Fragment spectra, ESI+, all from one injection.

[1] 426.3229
top (over 50%):
355.266 [C24H35O2+ (loss of H9NO3)]
high (15 to 50%):
147.121, 356.270, 373.275 [C24H37O3+ (loss of 2 H2O + NH3)]
mid (4 to 15%):
85.035, 95.092, 105.075, 107.089, 109.108, 119.091, 133.106, 135.121, 143.092, 145.104, 146.109, 149.137, 157.102 [C12H13+], 158.108, 159.122, 161.138, 175.116, 175.151, 195.143, 199.153, 207.143, 213.166 [C16H21+], 227.146 [C16H19O+], 241.201, 245.160, 247.173, 261.192, 287.226 [C16H31O4+], 337.256 [C24H33O+ (loss of H11NO4)], 338.258, 374.280, 411.224
Call: [M+NH4]+ of C24H40O5; probably cholic acid, CC(CCC(=O)O)C1CCC2C3C(O)CC4CC(O)CCC4(C)C3CC(O)C12C or a near isomer. Likely class: Steroids and steroid derivatives. A better scan would help confirm this. Estimated probability 0.72. Retention time: 5.5 min.
Chance of each structure for C24H40O5 [M+NH4]+: Muricholic acid, CC(CCC(=O)O)C1CCC2C3C(O)C(O)C4CC(O)CCC4(C)C3CCC12C (25%) | cholic acid, CC(CCC(=O)O)C1CCC2C3C(O)CC4CC(O)CCC4(C)C3CC(O)C12C (9%) | 1,3,12-Trihydroxycholan-24-oic acid, CC(CCC(=O)O)C1CCC2C3CCC4CC(O)CC(O)C4(C)C3CC(O)C12C (6%) | CC(CCC(=O)O)C1CC2C3C(O)CC4CC(O)CCC4(C)C3CC(O)C2(C)C1 (6%) | CC(CCC(=O)O)C1CC(O)C2C3CCC4CC(O)CCC4(C)C3C(O)CC12C (5%) | not listed (49%)

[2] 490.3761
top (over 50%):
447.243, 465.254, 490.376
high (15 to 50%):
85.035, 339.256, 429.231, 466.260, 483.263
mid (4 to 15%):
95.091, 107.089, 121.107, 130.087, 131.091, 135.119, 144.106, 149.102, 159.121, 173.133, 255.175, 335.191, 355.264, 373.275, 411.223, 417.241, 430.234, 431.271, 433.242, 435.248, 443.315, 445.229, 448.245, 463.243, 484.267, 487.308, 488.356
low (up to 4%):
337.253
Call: Tentative composition C26H52NO7+. This spectrum alone may not be enough to confirm it. Some main peaks are unassigned, so the spectrum may be mixed. Retention time: 5.4 min.

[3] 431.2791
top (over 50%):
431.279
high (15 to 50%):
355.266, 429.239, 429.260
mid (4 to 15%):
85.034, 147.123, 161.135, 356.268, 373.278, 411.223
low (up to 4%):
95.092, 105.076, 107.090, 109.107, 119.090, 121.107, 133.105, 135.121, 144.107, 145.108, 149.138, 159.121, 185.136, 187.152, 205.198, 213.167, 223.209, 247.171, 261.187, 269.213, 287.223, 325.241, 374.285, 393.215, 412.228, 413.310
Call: Composition C24H40NaO5+; not identified further. Retention time: 5.4 min.

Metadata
Source: Mus musculus
Mass spectrometer: impact
Treatment: Trypanosoma cruzi infection (CL+Luc)
Latitude and longitude as deposited: 32.84 N, 117.26 W
Time: day 0 post-infection
Extract: 50% methanol
Infection phase: pre
Material: feces
Health: Chagas disease (infected)
Method: LC-MS C18 positive ESI, maXis Impact
